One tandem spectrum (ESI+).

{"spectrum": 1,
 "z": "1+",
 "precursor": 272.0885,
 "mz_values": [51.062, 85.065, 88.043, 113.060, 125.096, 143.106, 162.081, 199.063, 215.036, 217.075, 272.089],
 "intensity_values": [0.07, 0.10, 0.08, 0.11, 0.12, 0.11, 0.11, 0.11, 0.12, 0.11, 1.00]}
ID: The ion is C13H15NNaO4+. Another ion of the same compound would help confirm this. RT = 54 s

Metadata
Instrument: Q Exactive
Study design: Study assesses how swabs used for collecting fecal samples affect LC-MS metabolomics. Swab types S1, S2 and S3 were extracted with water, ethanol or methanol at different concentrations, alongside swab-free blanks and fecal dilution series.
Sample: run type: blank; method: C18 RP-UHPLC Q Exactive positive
Data set: Mass Spectrometric Assessment of Swabs Used for Sample Collection
Accession: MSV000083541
